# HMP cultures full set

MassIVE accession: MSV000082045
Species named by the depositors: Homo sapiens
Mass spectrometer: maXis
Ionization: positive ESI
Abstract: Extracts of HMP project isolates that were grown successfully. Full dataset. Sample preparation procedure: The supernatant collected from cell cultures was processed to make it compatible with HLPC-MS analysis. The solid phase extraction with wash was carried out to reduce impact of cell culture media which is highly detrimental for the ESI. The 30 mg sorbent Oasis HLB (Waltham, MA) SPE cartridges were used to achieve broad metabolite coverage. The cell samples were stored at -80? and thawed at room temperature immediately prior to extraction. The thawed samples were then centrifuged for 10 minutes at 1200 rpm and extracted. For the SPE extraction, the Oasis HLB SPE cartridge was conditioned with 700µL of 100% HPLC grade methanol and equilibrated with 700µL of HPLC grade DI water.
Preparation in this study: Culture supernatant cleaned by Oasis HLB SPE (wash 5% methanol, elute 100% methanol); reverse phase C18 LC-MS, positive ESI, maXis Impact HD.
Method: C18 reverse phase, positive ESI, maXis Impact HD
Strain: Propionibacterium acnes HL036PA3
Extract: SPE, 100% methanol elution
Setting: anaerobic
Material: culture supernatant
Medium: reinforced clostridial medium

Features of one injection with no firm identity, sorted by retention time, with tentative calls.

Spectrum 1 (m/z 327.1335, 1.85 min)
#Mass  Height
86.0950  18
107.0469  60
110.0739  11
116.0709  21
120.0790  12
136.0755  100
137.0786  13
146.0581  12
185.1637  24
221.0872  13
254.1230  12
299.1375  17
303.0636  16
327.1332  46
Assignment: C18H19N2O4+; most likely C18H18N2O4 as [M+H]+. No structure assigned. Likely class: Carboxylic acids and derivatives.
Peak assignments: 327.1332 = C18H19N2O4+ precursor; 299.1375 = C17H19N2O3+ (loss of CO); 136.0755 = C8H10NO+; 116.0709 = C5H10NO2+; 86.0950 = C5H12N+
Ranked candidates for C18H18N2O4 [M+H]+: O=C1NC(Cc2ccc(O)cc2)C(=O)NC1Cc1ccc(O)cc1 (0.49); not listed (0.51)

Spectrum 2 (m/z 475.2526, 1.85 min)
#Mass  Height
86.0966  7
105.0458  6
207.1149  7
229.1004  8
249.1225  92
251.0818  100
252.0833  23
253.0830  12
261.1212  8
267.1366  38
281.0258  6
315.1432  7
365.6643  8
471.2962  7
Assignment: Ion formula C22H36N4NaO6+; adduct and structure open. A better scan would help confirm this.
Peak assignments: 267.1366 = C16H20NaO2+; 229.1004 = C18H13+; 86.0966 = C5H12N+

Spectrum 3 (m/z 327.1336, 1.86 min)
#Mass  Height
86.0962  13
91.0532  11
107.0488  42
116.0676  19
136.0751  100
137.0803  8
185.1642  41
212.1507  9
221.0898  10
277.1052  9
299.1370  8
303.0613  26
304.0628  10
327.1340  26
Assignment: C18H19N2O4+; most likely C18H18N2O4 as [M+H]+. No structure assigned. Likely class: Carboxylic acids and derivatives.
Peak assignments: 327.1340 = C18H19N2O4+ precursor; 299.1370 = C17H19N2O3+ (loss of CO); 221.0898 = C11H13N2O3+; 136.0751 = C8H10NO+; 107.0488 = C7H7O+; 91.0532 = C7H7+; 86.0962 = C5H12N+
Ranked candidates for C18H18N2O4 [M+H]+: O=C1NC(Cc2ccc(O)cc2)C(=O)NC1Cc1ccc(O)cc1 (0.49); not listed (0.51)

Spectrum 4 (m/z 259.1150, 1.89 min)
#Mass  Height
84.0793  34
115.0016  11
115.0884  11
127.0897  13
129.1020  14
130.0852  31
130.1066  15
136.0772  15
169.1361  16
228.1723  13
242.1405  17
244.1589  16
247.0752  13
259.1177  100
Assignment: Fragments with one fitting formula: 115.0016 C4H3O4+, 84.0793 C5H10N+. Commonly read as 84.0793 (lysine or pipecolate immonium), though other structures fit. Formula: undetermined. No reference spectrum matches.

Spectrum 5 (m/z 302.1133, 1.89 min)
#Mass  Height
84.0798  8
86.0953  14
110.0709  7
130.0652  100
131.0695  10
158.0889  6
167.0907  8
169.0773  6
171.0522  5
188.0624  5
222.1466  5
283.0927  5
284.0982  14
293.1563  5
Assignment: C15H16N3O4+; most likely C15H15N3O4 as [M+H]+. No structure assigned.
Peak assignments: 130.0652 = C9H8N+; 110.0709 = C5H8N3+; 84.0798 = C5H10N+

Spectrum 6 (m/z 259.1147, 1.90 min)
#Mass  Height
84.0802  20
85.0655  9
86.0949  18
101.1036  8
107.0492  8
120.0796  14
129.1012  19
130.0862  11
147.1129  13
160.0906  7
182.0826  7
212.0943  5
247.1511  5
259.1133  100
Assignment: Fragments with one fitting formula: 86.0949 C5H12N+, 85.0655 C5H9O+, 84.0802 C5H10N+. Commonly read as 86.0949 (leucine or isoleucine immonium), 84.0802 (lysine or pipecolate immonium), though other structures fit. Formula: undetermined. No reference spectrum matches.

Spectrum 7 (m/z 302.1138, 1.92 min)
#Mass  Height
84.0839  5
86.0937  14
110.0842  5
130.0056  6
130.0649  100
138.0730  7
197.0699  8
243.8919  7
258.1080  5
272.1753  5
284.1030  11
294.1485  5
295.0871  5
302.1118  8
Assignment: Ion formula probably C15H16N3O4+.
Peak assignments: 302.1118 = C15H16N3O4+ precursor; 284.1030 = C15H14N3O3+ (loss of H2O); 197.0699 = C12H9N2O+; 130.0649 = C9H8N+

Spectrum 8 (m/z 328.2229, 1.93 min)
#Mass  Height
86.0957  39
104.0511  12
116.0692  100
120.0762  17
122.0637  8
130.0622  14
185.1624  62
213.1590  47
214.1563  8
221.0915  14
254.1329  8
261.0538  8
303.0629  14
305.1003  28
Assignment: C16H30N3O4+; most likely C16H29N3O4 as [M+H]+. No structure assigned. Likely class: Carboxylic acids and derivatives.
Peak assignments: 213.1590 = C11H21N2O2+; 120.0762 = C3H10N3O2+; 116.0692 = C5H10NO2+; 86.0957 = C5H12N+
Ranked candidates for C16H29N3O4 [M+H]+: Leu-Val-Pro, CC(C)CC(N)C(=O)NC(C(=O)N1CCCC1C(=O)O)C(C)C (0.15); Ile-Val-Pro, CCC(C)C(N)C(=O)NC(C(=O)N1CCCC1C(=O)O)C(C)C (0.14); Val-Ile-Pro, CCC(C)C(NC(=O)C(N)C(C)C)C(=O)N1CCCC1C(=O)O (0.13); Val-Leu-Pro, CC(C)CC(NC(=O)C(N)C(C)C)C(=O)N1CCCC1C(=O)O (0.10); not listed (0.48)

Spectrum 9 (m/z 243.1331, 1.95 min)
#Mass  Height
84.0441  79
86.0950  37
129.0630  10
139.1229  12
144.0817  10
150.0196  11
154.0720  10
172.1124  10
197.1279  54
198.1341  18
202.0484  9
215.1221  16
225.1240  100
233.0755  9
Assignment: C11H19N2O4+; most likely C11H18N2O4 as [M+H]+. No structure assigned. Likely class: Carboxylic acids and derivatives.
Peak assignments: 225.1240 = C11H17N2O3+ (loss of H2O); 197.1279 = C10H17N2O2+ (loss of CH2O2); 154.0720 = C7H10N2O2+•; 139.1229 = C8H15N2+; 86.0950 = C5H12N+; 84.0441 = C4H6NO+
Ranked candidates for C11H18N2O4 [M+H]+: Pyroglutamylleucine, CC(C)CC(NC(=O)C1CCC(=O)N1)C(=O)O (0.12); not listed (0.88)

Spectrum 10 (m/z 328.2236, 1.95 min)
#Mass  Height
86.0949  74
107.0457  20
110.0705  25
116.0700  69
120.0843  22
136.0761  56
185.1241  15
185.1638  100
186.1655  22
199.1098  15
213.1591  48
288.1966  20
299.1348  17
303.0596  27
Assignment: C16H30N3O4+; most likely C16H29N3O4 as [M+H]+. No structure assigned. A better scan would help confirm this.
Peak assignments: 213.1591 = C11H21N2O2+; 199.1098 = C14H15O+; 185.1638 = C10H21N2O+; 136.0761 = C8H10NO+; 116.0700 = C5H10NO2+; 110.0705 = C5H8N3+; 107.0457 = C2H7N2O3+
Ranked candidates for C16H29N3O4 [M+H]+: Val-Leu-Pro, CC(C)CC(NC(=O)C(N)C(C)C)C(=O)N1CCCC1C(=O)O (0.13); Ile-Val-Pro, CCC(C)C(N)C(=O)NC(C(=O)N1CCCC1C(=O)O)C(C)C (0.12); Leu-Val-Pro, CC(C)CC(N)C(=O)NC(C(=O)N1CCCC1C(=O)O)C(C)C (0.11); Val-Ile-Pro, CCC(C)C(NC(=O)C(N)C(C)C)C(=O)N1CCCC1C(=O)O (0.09); not listed (0.55)

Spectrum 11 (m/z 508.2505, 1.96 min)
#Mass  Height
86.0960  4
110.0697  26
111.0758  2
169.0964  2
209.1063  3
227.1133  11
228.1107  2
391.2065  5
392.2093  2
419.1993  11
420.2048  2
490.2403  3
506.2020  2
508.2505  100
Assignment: C22H34N7O7+; most likely C22H33N7O7 as [M+H]+. No structure assigned. Likely class: Polypeptides.
Peak assignments: 508.2505 = C22H34N7O7+ precursor; 490.2403 = C22H32N7O6+ (loss of H2O); 419.1993 = C19H27N6O5+ (loss of C3H7NO2); 391.2065 = C18H27N6O4+; 209.1063 = C14H13N2+; 169.0964 = C8H13N2O2+; 86.0960 = C5H12N+
Ranked candidates for C22H33N7O7 [M+H]+: CC(C)CC(NC(=O)CNC(=O)C1CCC(=O)N1)C(=O)NC(Cc1cnc[nH]1)C(=O)NC(C)C(=O)O (in silico) (0.12); CCC(C)C(NC(=O)CNC(=O)C1CCC(=O)N1)C(=O)NC(Cc1cnc[nH]1)C(=O)NC(C)C(=O)O (in silico) (0.07); not listed (0.81)

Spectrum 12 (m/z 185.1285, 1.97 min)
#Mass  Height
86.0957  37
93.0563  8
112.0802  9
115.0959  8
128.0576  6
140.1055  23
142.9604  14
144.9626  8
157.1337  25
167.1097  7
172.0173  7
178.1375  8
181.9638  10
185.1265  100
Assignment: C9H17N2O2+; most likely C9H16N2O2 as [M+H]+. No structure assigned.
Peak assignments: 185.1265 = C9H17N2O2+ precursor; 157.1337 = C8H17N2O+ (loss of CO); 140.1055 = C8H14NO+ (loss of CH3NO); 93.0563 = C6H7N+•; 86.0957 = C5H12N+ (loss of C4H5NO2)
Ranked candidates for C9H16N2O2 [M+H]+: 3-methyl-6-(2-methylpropyl)piperazine-2,5-dione, CC(C)CC1NC(=O)C(C)NC1=O (0.14); 3-[(2S)-Butan-2-yl]-6-methylpiperazine-2,5-dione, CCC(C)C1NC(=O)C(C)NC1=O (0.09); 5-(2-methylpropyl)-6-oxopiperazine-2-carbaldehyde, CC(C)CC1NCC(C=O)NC1=O (0.06); not listed (0.71)

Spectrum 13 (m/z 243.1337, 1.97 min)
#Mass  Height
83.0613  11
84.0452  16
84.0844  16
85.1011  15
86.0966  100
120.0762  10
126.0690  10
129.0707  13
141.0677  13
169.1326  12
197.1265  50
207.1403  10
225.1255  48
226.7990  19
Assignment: C11H19N2O4+; most likely C11H18N2O4 as [M+H]+. No structure assigned.
Peak assignments: 197.1265 = C10H17N2O2+ (loss of CH2O2); 169.1326 = C9H17N2O+ (loss of C2H2O3); 129.0707 = C10H9+; 86.0966 = C5H12N+; 85.1011 = C6H13+; 84.0452 = C4H6NO+; 83.0613 = C4H7N2+

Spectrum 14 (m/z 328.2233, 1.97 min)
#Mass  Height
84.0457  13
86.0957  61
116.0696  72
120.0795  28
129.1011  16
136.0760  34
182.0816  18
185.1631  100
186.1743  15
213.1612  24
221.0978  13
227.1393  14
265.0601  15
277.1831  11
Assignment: [M+H]+ of C16H29N3O4; a weak lead is Val-Ile-Pro, CCC(C)C(NC(=O)C(N)C(C)C)C(=O)N1CCCC1C(=O)O or something close to it.
Peak assignments: 227.1393 = C11H19N2O3+; 185.1631 = C10H21N2O+; 182.0816 = C9H12NO3+; 136.0760 = C8H10NO+; 129.1011 = C6H13N2O+; 120.0795 = C8H10N+; 116.0696 = C5H10NO2+; 86.0957 = C5H12N+
Ranked candidates for C16H29N3O4 [M+H]+: Ile-Val-Pro, CCC(C)C(N)C(=O)NC(C(=O)N1CCCC1C(=O)O)C(C)C (0.06); Leu-Val-Pro, CC(C)CC(N)C(=O)NC(C(=O)N1CCCC1C(=O)O)C(C)C (0.05); Val-Ile-Pro, CCC(C)C(NC(=O)C(N)C(C)C)C(=O)N1CCCC1C(=O)O (0.03); Val-Leu-Pro, CC(C)CC(NC(=O)C(N)C(C)C)C(=O)N1CCCC1C(=O)O (0.03); not listed (0.83)

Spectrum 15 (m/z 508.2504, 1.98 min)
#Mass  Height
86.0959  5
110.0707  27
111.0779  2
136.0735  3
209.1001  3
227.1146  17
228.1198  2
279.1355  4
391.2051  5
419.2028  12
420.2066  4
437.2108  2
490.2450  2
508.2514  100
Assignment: C22H34N7O7+; most likely C22H33N7O7 as [M+H]+. No structure assigned. Likely class: Polypeptides.
Peak assignments: 508.2514 = C22H34N7O7+ precursor; 437.2108 = C19H29N6O6+ (loss of C3H5NO); 419.2028 = C19H27N6O5+ (loss of C3H7NO2); 110.0707 = C5H8N3+; 86.0959 = C5H12N+
Ranked candidates for C22H33N7O7 [M+H]+: CC(C)CC(NC(=O)CNC(=O)C1CCC(=O)N1)C(=O)NC(Cc1cnc[nH]1)C(=O)NC(C)C(=O)O (in silico) (0.12); CCC(C)C(NC(=O)CNC(=O)C1CCC(=O)N1)C(=O)NC(Cc1cnc[nH]1)C(=O)NC(C)C(=O)O (in silico) (0.07); not listed (0.81)
